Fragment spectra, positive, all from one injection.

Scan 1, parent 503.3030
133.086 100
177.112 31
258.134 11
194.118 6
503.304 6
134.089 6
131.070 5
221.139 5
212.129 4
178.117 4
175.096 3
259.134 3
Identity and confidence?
[M+H]+ of C22H46O12, probably undecaethylene glycol, OCCOCCOCCOCCOCCOCCOCCOCCOCCOCCOCCO. (p = 0.83). Retention 4.8 min.
Chance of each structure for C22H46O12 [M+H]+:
- 0.83 undecaethylene glycol, OCCOCCOCCOCCOCCOCCOCCOCCOCCOCCOCCO
- 0.17 none of these

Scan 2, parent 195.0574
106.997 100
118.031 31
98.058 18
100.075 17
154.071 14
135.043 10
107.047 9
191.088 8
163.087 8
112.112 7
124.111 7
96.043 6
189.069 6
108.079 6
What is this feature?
No annotation. Retention 5.0 min.

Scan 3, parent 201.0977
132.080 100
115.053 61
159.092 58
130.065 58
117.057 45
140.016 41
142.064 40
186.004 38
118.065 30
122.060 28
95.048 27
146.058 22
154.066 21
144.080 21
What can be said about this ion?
No confident match or formula. Retention 4.9 min.

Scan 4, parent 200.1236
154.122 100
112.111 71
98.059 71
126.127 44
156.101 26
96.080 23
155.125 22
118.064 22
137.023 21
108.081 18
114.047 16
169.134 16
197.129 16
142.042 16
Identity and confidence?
By mass alone: 108.081 C7H10N+. Retention 5.0 min.

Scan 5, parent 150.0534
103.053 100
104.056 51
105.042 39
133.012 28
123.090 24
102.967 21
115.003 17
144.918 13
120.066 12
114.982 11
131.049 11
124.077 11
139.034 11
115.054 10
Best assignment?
Ion formula probably C8H8NO2+. Much of the strong signal is not assigned to this ion. Retention 5.1 min.

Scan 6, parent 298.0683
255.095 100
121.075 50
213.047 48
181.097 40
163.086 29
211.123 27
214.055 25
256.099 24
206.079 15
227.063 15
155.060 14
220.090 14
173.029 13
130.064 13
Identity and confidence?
Unassigned. Retention 4.7 min.

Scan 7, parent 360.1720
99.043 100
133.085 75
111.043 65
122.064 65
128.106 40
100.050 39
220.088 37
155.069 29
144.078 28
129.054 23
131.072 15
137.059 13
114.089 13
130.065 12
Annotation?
Tentative formulas, best first: C19H26N3O2S+ (score 0.37, explains 94%). Retention 5.2 min.

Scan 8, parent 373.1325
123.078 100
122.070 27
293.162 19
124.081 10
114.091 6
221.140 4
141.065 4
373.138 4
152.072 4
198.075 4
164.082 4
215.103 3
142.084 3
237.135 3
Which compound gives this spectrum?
Tentative formulas, best first: C14H21N4O8+ (score 0.10, explains 94%). Retention 4.4 min.

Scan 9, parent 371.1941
116.070 100 C5H10NO2+
128.106 22 C7H14NO+
215.140 19
255.171 18
120.081 11 C8H10N+
229.157 11 C16H21O+
156.102 10 C8H14NO2+
162.091 10 C10H12NO+
100.111 8 C6H14N+
114.090 7 C6H12NO+
182.081 7 C9H12NO3+
170.060 7 C11H8NO+
165.056 6
117.073 6
Which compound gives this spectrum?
Ion formula probably C21H27N2O4+. (p = 0.61). Retention 5.3 min.

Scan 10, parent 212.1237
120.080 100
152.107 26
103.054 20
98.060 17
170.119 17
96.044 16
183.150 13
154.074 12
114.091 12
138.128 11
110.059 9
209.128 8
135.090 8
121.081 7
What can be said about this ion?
By mass alone: 138.128 C9H16N+. Retention 4.9 min.

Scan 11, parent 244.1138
138.090 100 C8H12NO+
180.102 67 C10H14NO2+
134.096 59 C9H12N+
96.043 34 C5H6NO+
152.107 22 C9H14NO+
113.058 15 C6H9O2+
110.059 14 C6H8NO+
111.043 13 C6H7O2+
139.095 13
198.112 12 C10H16NO3+
112.051 10
128.070 9 C6H10NO2+
124.075 9
115.038 8 C5H7O3+
Identity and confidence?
Ion C11H18NO5+, likely [M+H]+ of C11H17NO5; structure open. (p = 0.87). Retention 4.5 min.

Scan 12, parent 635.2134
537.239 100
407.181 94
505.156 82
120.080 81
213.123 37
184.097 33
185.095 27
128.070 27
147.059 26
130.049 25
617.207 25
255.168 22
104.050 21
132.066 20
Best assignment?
Neutral losses: H2O to 617.207, H3PO4 to 537.239. Retention 4.3 min.

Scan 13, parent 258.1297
152.106 100 C9H14NO+
194.118 85 C11H16NO2+
96.043 42 C5H6NO+
111.043 35 C6H7O2+
148.111 34 C10H14N+
113.058 30 C6H9O2+
129.054 28 C6H9O3+
212.128 24 C11H18NO3+
166.123 24 C10H16NO+
110.059 22 C6H8NO+
128.070 18 C6H10NO2+
112.050 10
130.085 9 C6H12NO2+
153.111 9
Identity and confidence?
Ion C12H20NO5+, likely [M+H]+ of C12H19NO5; structure open. (p = 0.73). Retention 4.8 min.

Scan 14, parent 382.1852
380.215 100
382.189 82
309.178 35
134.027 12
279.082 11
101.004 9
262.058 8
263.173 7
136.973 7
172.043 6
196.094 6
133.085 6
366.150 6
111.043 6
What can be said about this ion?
Ion formula probably C19H28NO7+. A better scan would help confirm this. Retention 5.3 min.

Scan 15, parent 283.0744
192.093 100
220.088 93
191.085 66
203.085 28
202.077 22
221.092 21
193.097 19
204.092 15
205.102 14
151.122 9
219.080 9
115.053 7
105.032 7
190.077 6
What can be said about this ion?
Reads as calcium adduct ion (CaC14H15N2O2+). (p = 0.64). Retention 4.3 min.

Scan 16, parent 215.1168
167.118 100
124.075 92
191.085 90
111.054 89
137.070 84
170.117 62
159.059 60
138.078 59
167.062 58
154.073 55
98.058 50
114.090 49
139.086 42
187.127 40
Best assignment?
Neutral losses: C6H6 to 137.070. Retention 4.4 min.

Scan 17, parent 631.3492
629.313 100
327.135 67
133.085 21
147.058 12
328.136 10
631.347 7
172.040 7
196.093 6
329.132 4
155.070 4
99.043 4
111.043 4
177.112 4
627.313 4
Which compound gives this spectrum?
Ion formula probably C28H55O15+. A better scan would help confirm this. Retention 5.1 min.

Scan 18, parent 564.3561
133.085 100
177.112 44
547.333 24 C24H51O13+
295.162 14
564.358 10 C24H54NO13+ precursor
221.139 9
548.334 5
131.069 5
178.115 4
265.163 4
134.089 4
117.090 3
Best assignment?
[M+NH4]+ of C24H50O13, probably dodecaethylene glycol, OCCOCCOCCOCCOCCOCCOCCOCCOCCOCCOCCOCCO. Class: Organooxygen compounds. (p = 0.89). Retention 4.9 min.
Chance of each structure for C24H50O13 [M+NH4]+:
- 0.89 dodecaethylene glycol, OCCOCCOCCOCCOCCOCCOCCOCCOCCOCCOCCOCCO
- 0.11 none of these

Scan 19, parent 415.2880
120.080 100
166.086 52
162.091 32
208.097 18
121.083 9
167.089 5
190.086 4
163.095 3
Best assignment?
Tentative formulas, best first: C20H39N4O5+ (score 0.11, explains 100%). Retention 4.5 min.

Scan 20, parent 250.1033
232.097 100 C13H14NO3+
204.102 89 C12H14NO2+
158.095 60 C11H12N+
176.107 57 C11H14NO+
144.078 49
128.106 48
123.092 47
134.096 45 C9H12N+
115.054 45 C9H7+
186.090 44 C12H12NO+
130.063 41 C9H8N+
214.086 41 C13H12NO2+
142.067 40
180.100 36 C10H14NO2+
Annotation?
Ion C13H16NO4+, likely [M+H]+ of C13H15NO4; structure open. (p = 0.75). Retention 5.1 min.

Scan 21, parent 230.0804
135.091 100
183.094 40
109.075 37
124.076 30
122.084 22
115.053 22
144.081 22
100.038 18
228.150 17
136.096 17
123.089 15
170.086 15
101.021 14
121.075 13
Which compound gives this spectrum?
Ion formula probably C13H12NO3+. A better scan would help confirm this. Much of the strong signal is not assigned to this ion. Retention 4.2 min.

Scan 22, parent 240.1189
120.080 100 C8H10N+
152.070 95 C8H10NO2+
194.117 92 C11H16NO2+
138.054 64 C7H8NO2+
105.069 61 C8H9+
120.044 59 C7H6NO+
148.111 54 C10H14N+
106.065 36 C7H8N+
132.080 35 C9H10N+
107.084 34 C8H11+
134.060 33 C8H8NO+
103.053 32 C8H7+
166.085 27 C9H12NO2+
166.066 25
Which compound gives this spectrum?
Ion C12H18NO4+, likely [M+H]+ of C12H17NO4; structure open. A better scan would help confirm this. (p = 0.82). Retention 4.2 min.
Chance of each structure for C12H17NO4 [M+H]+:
- 0.13 CC1=C(C(=O)O)C(C(C)C)C(C(=O)O)=C(C)N1
- 0.08 CCCC1C(C(=O)O)=C(C)NC(C)=C1C(=O)O
- 0.79 none of these

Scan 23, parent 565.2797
565.283 100 C24H46NaO13+ precursor
293.148 53
308.161 31
294.150 13
378.204 11
382.161 10
189.123 9 C11H18NaO+
309.164 8
172.146 7
236.126 7
331.138 7 C13H24NaO8+
265.119 5
400.178 5
562.273 5
Identity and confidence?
Ion formula probably C24H46NaO13+. Another ion of the same compound would help confirm this. (p = 0.67). Retention 4.8 min.

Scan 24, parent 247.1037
159.092 100 C10H11N2+
146.060 63 C9H8NO+
132.080 56 C9H10N+
130.065 52 C9H8N+
188.071 49 C11H10NO2+
118.064 42 C8H8N+
170.060 26 C11H8NO+
142.064 25 C10H8N+
115.053 22 C9H7+
144.080 18
143.072 13
117.056 13
160.095 9
189.074 6
Which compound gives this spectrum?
[M+H]+ of C13H14N2O3; a weak lead is N-Acetyltryptophan, CC(=O)NC(Cc1c[nH]c2ccccc12)C(=O)O or something close to it. (p = 0.66). Retention 4.9 min.

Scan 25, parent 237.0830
137.023 100 C7H5O3+
192.065 13 C10H10NO3+
109.027 11 C6H5O2+
138.026 9
107.012 5
237.087 5 C11H13N2O4+ precursor
164.071 5 C9H10NO2+
101.070 4
194.044 3
Annotation?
Tentatively CC1OC(c2cccc(O)c2O)=NC1C(N)=O (C11H12N2O4, [M+H]+). Class: Carboxylic acids and derivatives. (p = 0.69). Retention 5.3 min.
Chance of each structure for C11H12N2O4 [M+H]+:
- 0.69 CC1OC(c2cccc(O)c2O)=NC1C(N)=O
- 0.31 none of these

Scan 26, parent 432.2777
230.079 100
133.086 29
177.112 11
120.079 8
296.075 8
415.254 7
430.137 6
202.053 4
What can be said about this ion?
Ion formula probably C18H42NO10+. Retention 4.5 min.

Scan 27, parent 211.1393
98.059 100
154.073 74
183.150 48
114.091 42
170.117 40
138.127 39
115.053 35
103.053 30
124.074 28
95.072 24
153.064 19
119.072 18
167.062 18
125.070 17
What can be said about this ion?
No annotation. Retention 4.2 min.

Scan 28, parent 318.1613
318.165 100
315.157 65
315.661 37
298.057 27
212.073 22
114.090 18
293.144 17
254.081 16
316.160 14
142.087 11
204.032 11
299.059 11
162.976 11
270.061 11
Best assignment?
By mass alone: 142.087 C7H12NO2+. Retention 5.1 min.

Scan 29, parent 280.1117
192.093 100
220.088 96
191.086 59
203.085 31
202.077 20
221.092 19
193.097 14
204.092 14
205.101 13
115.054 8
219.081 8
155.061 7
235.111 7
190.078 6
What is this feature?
Ion formula probably C12H19NNaO5+. Another ion of the same compound would help confirm this. Much of the strong signal is not assigned to this ion. Retention 4.9 min.

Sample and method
Sample origin: Photorhabdus or Xenorhabdus
MS platform: impact
Preparation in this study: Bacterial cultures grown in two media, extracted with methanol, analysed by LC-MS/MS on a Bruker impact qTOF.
Method: Bruker impact qTOF LC-MS/MS
Extract: methanol
Material: bacterial culture extract
Study: PhotoXeno Thai screen
Keywords: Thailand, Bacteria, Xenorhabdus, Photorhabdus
